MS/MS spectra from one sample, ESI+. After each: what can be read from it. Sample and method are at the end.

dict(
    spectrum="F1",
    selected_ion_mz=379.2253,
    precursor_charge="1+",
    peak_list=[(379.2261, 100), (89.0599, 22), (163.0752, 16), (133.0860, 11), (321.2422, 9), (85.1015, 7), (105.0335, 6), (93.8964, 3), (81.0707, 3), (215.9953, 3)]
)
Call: Low-mass fragments fit 133.0860 C6H13O3+, 89.0599 C4H9O2+, 85.1015 C6H13+. Often a marker: 133.0860 (polyethylene glycol unit), 89.0599 (polyethylene glycol unit); isomers are possible. It comes off at 10.4 min.

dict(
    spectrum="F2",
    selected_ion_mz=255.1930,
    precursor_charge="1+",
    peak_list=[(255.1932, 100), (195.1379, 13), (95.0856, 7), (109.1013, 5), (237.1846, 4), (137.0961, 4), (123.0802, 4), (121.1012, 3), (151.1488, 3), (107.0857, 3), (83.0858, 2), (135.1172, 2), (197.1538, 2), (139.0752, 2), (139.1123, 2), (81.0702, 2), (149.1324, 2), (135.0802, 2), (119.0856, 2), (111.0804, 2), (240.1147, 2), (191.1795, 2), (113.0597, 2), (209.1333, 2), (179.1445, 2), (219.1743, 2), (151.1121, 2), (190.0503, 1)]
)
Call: Composition C13H28NaO3+; not identified further. Another ion of the same compound would help confirm this. It comes off at 10.0 min.

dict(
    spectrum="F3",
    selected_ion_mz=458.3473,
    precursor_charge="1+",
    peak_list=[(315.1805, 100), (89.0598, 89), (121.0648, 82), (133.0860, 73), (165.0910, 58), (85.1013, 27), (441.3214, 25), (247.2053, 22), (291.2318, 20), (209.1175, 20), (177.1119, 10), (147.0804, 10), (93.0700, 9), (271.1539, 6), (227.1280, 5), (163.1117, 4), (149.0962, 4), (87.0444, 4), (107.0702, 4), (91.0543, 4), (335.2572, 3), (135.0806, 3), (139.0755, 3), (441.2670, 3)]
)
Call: [M+NH4]+ of C25H44O6; a weak lead is CCCCCCCCCc1ccc(OCCOCCOCCOCCOCCO)cc1 or something close to it. It comes off at 10.7 min.
Possible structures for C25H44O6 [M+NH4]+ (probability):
- CCCCCCC(C)(C)c1ccc(OCCOCCOCCOCCOCCO)cc1, p=0.28
- CCCCCCCCCc1ccc(OCCOCCOCCOCCOCCO)cc1, p=0.14
- none of these, p=0.58
Peak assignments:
- m/z 441.3214 C25H45O6+ (loss of NH3)
- m/z 315.1805 C16H27O6+ (loss of C9H21N)
- m/z 271.1539 C14H23O5+ (loss of C11H25NO)
- m/z 247.2053 C17H27O+
- m/z 227.1280 C12H19O4+
- m/z 209.1175 C12H17O3+
- m/z 165.0910 C10H13O2+
- m/z 163.1117 C11H15O+
- m/z 149.0962 C10H13O+
- m/z 147.0804 C10H11O+
- m/z 121.0648 C8H9O+
- m/z 93.0700 C7H9+
- m/z 85.1013 C6H13+

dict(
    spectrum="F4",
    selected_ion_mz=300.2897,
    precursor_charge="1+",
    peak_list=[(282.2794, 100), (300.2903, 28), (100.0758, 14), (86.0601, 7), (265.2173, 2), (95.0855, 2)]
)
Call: Tentatively the lipid SPB 18:1;O2 (C18H37NO2, [M+H]+). It comes off at 9.8 min.
Peak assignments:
- m/z 300.2903 C18H38NO2+ precursor
- m/z 282.2794 C18H36NO+ (loss of H2O)
- m/z 100.0758 C5H10NO+
- m/z 86.0601 C4H8NO+

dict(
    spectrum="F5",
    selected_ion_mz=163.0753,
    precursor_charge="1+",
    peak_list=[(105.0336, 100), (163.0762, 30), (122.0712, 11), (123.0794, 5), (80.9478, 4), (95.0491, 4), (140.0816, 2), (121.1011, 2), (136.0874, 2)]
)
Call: Ion C10H11O2+, likely [M+H]+ of C10H10O2; structure open. It comes off at 10.5 min.
Possible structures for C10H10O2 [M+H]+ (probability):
- Allyl benzoate, C=CCOC(=O)c1ccccc1, p=0.32
- Benzoylacetone, CC(=O)CC(=O)c1ccccc1, p=0.20
- 1-(7-methoxycyclohepta-1,3,4,6-tetraen-1-yl)ethanone, COC1=CC=C=CC=C1C(C)=O, p=0.15
- none of these, p=0.33
Peak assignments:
- m/z 163.0762 C10H11O2+ precursor
- m/z 105.0336 C7H5O+ (loss of C3H6O)

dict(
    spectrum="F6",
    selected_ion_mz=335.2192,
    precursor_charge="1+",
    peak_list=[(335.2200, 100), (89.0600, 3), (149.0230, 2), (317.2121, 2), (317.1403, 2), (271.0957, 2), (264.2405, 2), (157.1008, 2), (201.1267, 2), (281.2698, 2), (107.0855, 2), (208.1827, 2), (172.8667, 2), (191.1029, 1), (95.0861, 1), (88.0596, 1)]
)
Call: Composition C18H32NaO4+; not identified further. This scan alone may not settle the call. It comes off at 10.4 min.

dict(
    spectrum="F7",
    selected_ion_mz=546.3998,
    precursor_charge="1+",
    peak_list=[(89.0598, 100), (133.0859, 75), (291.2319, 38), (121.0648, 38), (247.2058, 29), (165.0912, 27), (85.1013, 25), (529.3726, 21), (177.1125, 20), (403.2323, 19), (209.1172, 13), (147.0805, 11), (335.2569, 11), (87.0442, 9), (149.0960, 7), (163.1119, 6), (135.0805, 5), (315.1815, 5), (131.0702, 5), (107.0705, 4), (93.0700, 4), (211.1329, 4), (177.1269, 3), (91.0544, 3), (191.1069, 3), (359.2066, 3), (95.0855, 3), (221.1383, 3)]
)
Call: [M+NH4]+ of C29H52O8; a weak lead is CCCCCCCCCc1ccc(OCCOCCOCCOCCOCCOCCOCCO)cc1 or something close to it. It comes off at 10.7 min.
Possible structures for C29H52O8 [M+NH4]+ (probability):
- CCCCCCCCCc1ccc(OCCOCCOCCOCCOCCOCCOCCO)cc1, p=0.22
- CCCCCCC(C)(C)c1ccc(OCCOCCOCCOCCOCCOCCOCCO)cc1, p=0.18
- none of these, p=0.60
Peak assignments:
- m/z 529.3726 C29H53O8+ (loss of NH3)
- m/z 403.2323 C20H35O8+ (loss of C9H21N)
- m/z 291.2319 C19H31O2+
- m/z 247.2058 C17H27O+
- m/z 209.1172 C12H17O3+
- m/z 165.0912 C10H13O2+
- m/z 163.1119 C11H15O+
- m/z 149.0960 C10H13O+
- m/z 147.0805 C10H11O+
- m/z 135.0805 C9H11O+
- m/z 131.0702 C6H11O3+
- m/z 121.0648 C8H9O+
- m/z 107.0705 C4H11O3+
- m/z 87.0442 C4H7O2+
- m/z 85.1013 C6H13+

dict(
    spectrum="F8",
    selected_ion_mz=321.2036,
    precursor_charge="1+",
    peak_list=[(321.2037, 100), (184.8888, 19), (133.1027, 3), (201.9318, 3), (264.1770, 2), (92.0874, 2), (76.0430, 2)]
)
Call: Composition C17H30NaO4+; not identified further. Another ion of the same compound would help confirm this. It comes off at 10.5 min.

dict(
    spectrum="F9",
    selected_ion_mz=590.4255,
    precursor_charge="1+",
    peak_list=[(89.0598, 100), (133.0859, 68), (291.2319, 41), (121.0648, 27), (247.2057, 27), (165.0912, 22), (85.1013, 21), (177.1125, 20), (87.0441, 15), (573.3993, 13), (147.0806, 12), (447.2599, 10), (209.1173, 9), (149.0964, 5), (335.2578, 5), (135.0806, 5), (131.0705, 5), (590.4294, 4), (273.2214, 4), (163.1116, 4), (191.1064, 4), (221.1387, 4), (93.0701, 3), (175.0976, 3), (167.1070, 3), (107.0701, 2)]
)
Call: [M+NH4]+ of C31H56O9; a weak lead is CCCCCCCCCc1ccc(OCCOCCOCCOCCOCCOCCOCCOCCO)cc1 or something close to it. It comes off at 10.7 min.
Possible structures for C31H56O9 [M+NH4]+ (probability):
- CCCCCCCCCc1ccc(OCCOCCOCCOCCOCCOCCOCCOCCO)cc1, p=0.30
- CCCCCCC(C)(C)c1ccc(OCCOCCOCCOCCOCCOCCOCCOCCO)cc1, p=0.20
- none of these, p=0.50
Peak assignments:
- m/z 590.4294 C31H60NO9+ precursor
- m/z 573.3993 C31H57O9+ (loss of NH3)
- m/z 447.2599 C22H39O9+ (loss of C9H21N)
- m/z 291.2319 C19H31O2+
- m/z 273.2214 C19H29O+
- m/z 247.2057 C17H27O+
- m/z 209.1173 C12H17O3+
- m/z 165.0912 C10H13O2+
- m/z 149.0964 C10H13O+
- m/z 147.0806 C10H11O+
- m/z 135.0806 C9H11O+
- m/z 131.0705 C6H11O3+
- m/z 121.0648 C8H9O+
- m/z 87.0441 C4H7O2+
- m/z 85.1013 C6H13+

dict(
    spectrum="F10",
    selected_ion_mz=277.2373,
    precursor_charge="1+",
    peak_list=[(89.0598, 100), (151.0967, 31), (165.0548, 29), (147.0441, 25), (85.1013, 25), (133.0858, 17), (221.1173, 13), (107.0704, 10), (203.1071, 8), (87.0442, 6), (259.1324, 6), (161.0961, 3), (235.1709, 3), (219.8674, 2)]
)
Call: [M+H]+ of C15H32O4; best candidate, uncertain: 2-[2-(2-nonoxyethoxy)ethoxy]ethanol, CCCCCCCCCOCCOCCOCCO. It comes off at 10.0 min.
Possible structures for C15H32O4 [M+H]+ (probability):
- 2-[2-(2-nonoxyethoxy)ethoxy]ethanol, CCCCCCCCCOCCOCCOCCO, p=0.62
- none of these, p=0.38
Peak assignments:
- m/z 151.0967 C6H15O4+ (loss of C9H18)
- m/z 107.0704 C4H11O3+ (loss of C11H22O)
- m/z 87.0442 C4H7O2+ (loss of C11H26O2)
- m/z 85.1013 C6H13+ (loss of C9H20O4)

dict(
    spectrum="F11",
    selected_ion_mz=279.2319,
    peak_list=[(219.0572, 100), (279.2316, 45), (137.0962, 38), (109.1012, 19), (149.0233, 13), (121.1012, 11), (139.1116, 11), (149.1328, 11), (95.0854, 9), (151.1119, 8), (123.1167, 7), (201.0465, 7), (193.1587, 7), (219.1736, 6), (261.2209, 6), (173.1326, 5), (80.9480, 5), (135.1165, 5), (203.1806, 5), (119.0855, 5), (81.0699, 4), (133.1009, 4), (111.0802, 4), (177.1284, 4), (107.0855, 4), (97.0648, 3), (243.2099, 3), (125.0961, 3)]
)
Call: Composition C18H31O2+; not identified further. It comes off at 10.3 min.

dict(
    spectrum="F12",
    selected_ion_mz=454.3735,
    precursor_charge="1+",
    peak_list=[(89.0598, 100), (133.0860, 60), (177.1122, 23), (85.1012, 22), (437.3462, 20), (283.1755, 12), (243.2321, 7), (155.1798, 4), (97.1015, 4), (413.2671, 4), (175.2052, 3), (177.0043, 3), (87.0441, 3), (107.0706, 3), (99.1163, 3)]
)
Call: [M+NH4]+ of C23H48O7; a weak lead is CCCCCCCCCCCOCCOCCOCCOCCOCCOCCO or something close to it. It comes off at 10.7 min.
Possible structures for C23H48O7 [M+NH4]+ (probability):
- CCCCCCCCCCCOCCOCCOCCOCCOCCOCCO, p=0.66
- none of these, p=0.34
Peak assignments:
- m/z 437.3462 C23H49O7+ (loss of NH3)
- m/z 283.1755 C12H27O7+ (loss of C11H25N)
- m/z 243.2321 C15H31O2+
- m/z 177.1122 C8H17O4+
- m/z 155.1798 C11H23+
- m/z 133.0860 C6H13O3+
- m/z 97.1015 C7H13+
- m/z 89.0598 C4H9O2+
- m/z 85.1012 C6H13+

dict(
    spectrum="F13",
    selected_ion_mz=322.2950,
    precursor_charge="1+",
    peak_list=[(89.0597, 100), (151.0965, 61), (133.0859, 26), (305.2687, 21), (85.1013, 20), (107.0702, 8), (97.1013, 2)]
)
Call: [M+NH4]+ of C17H36O4; a weak lead is 2-[2-(2-undecoxyethoxy)ethoxy]ethanol, CCCCCCCCCCCOCCOCCOCCO or something close to it. It comes off at 10.7 min.
Possible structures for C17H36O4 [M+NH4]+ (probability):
- 2-[2-(2-undecoxyethoxy)ethoxy]ethanol, CCCCCCCCCCCOCCOCCOCCO, p=0.69
- 2-[2-[2-(9-methyldecoxy)ethoxy]ethoxy]ethanol, CC(C)CCCCCCCCOCCOCCOCCO, p=0.07
- none of these, p=0.24
Peak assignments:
- m/z 305.2687 C17H37O4+ (loss of NH3)
- m/z 151.0965 C6H15O4+ (loss of C11H25N)
- m/z 107.0702 C4H11O3+
- m/z 85.1013 C6H13+

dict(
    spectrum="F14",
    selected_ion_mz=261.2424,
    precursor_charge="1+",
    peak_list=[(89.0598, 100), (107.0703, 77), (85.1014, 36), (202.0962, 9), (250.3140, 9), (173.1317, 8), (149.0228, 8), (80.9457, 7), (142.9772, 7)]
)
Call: Likely 2-(2-undecoxyethoxy)ethanol, CCCCCCCCCCCOCCOCCO or a close isomer (C15H32O3, [M+H]+). Likely class: Organooxygen compounds. It comes off at 10.7 min.
Possible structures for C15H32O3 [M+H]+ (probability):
- 2-(2-undecoxyethoxy)ethanol, CCCCCCCCCCCOCCOCCO, p=0.71
- none of these, p=0.29
Peak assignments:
- m/z 107.0703 C4H11O3+ (loss of C11H22)
- m/z 85.1014 C6H13+ (loss of C9H20O3)

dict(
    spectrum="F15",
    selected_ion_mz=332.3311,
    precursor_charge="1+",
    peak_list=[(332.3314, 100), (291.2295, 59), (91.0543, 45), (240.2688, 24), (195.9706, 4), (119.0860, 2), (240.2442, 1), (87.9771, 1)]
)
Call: [M]+ of C23H42N: Benzyl-dimethyl-tetradecylammonium, CCCCCCCCCCCCCC[N+](C)(C)Cc1ccccc1, or an isomer much like it. It comes off at 10.5 min.
Possible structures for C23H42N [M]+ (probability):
- Benzyl-dimethyl-tetradecylammonium, CCCCCCCCCCCCCC[N+](C)(C)Cc1ccccc1, p=0.91
- none of these, p=0.09
Peak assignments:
- m/z 332.3314 C23H42N+ precursor
- m/z 240.2688 C16H34N+ (loss of C7H8)
- m/z 91.0543 C7H7+

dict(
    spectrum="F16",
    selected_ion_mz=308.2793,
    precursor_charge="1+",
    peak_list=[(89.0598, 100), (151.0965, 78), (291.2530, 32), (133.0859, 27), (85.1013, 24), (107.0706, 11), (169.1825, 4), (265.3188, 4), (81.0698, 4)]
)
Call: [M+NH4]+ of C16H34O4; a weak lead is 2-[2-(2-decoxyethoxy)ethoxy]ethanol, CCCCCCCCCCOCCOCCOCCO or something close to it. It comes off at 10.4 min.
Possible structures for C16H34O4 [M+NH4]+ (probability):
- 2-[2-(2-decoxyethoxy)ethoxy]ethanol, CCCCCCCCCCOCCOCCOCCO, p=0.56
- 2-[2-[2-(8-methylnonoxy)ethoxy]ethoxy]ethanol, CC(C)CCCCCCCOCCOCCOCCO, p=0.11
- none of these, p=0.33
Peak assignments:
- m/z 291.2530 C16H35O4+ (loss of NH3)
- m/z 151.0965 C6H15O4+ (loss of C10H23N)
- m/z 107.0706 C4H11O3+
- m/z 85.1013 C6H13+

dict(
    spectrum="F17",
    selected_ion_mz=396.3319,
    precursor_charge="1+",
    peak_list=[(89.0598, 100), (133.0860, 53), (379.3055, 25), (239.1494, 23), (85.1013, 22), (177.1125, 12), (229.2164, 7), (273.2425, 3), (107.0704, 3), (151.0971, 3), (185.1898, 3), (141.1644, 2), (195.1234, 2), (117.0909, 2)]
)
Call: [M+NH4]+ of C20H42O6; a weak lead is 2-[2-[2-[2-(2-decoxyethoxy)ethoxy]ethoxy]ethoxy]ethanol, CCCCCCCCCCOCCOCCOCCOCCOCCO or something close to it. It comes off at 10.4 min.
Possible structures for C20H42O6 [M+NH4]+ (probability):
- 2-[2-[2-[2-(2-decoxyethoxy)ethoxy]ethoxy]ethoxy]ethanol, CCCCCCCCCCOCCOCCOCCOCCOCCO, p=0.51
- CCCCC(C)CCCCOCCOCCOCCOCCOCCO, p=0.06
- CCCCCCC(C)CCOCCOCCOCCOCCOCCO, p=0.05
- CC(C)CCCCCCCOCCOCCOCCOCCOCCO, p=0.04
- CCCCCC(C)CCCOCCOCCOCCOCCOCCO, p=0.04
- none of these, p=0.30
Peak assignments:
- m/z 379.3055 C20H43O6+ (loss of NH3)
- m/z 239.1494 C10H23O6+ (loss of C10H23N)
- m/z 177.1125 C8H17O4+
- m/z 133.0860 C6H13O3+
- m/z 89.0598 C4H9O2+
- m/z 85.1013 C6H13+

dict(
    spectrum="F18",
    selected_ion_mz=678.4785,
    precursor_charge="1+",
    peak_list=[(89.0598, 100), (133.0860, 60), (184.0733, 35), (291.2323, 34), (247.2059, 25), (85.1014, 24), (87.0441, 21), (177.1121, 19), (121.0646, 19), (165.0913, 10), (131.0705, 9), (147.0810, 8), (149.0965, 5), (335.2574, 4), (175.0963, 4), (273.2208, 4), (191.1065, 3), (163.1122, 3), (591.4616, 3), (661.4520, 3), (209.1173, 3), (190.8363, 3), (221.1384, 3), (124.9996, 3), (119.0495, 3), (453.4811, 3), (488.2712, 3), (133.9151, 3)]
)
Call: Low-mass fragments fit 165.0913 C10H13O2+, 133.0860 C6H13O3+, 131.0705 C6H11O3+, 121.0646 C8H9O+, 89.0598 C4H9O2+, 87.0441 C4H7O2+, 85.1014 C6H13+. Often a marker: 133.0860 (polyethylene glycol unit), 89.0598 (polyethylene glycol unit); isomers are possible. It comes off at 10.6 min.

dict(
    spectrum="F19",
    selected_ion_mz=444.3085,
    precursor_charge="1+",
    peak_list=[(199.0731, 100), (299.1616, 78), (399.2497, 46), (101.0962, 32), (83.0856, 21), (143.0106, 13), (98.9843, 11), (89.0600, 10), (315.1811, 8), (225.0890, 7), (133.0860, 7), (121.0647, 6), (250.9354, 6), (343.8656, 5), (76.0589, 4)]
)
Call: Ion C20H47NO7P+, likely [M+NH4]+ of C20H43O7P; structure open. It comes off at 10.5 min.
Possible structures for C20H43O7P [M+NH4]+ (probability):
- CCCCCCOCCOP(=O)(OCCOCCCC)OCCOCCCC (in silico), p=0.10
- none of these, p=0.90
Peak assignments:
- m/z 399.2497 C18H40O7P+ (loss of C2H7N)
- m/z 299.1616 C12H28O6P+ (loss of C8H19NO)
- m/z 225.0890 C8H18O5P+
- m/z 199.0731 C6H16O5P+
- m/z 143.0106 C2H8O5P+
- m/z 133.0860 C6H13O3+
- m/z 121.0647 C8H9O+
- m/z 101.0962 C6H13O+
- m/z 98.9843 H4O4P+
- m/z 89.0600 C4H9O2+
- m/z 83.0856 C6H11+

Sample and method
Source given for the study: environmental samples
Instrument: Q Exactive
Method: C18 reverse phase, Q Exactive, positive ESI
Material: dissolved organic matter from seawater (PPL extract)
Extract: solid phase extraction (PPL), methanol
Data set: Lab ETNP 2017 and 2018
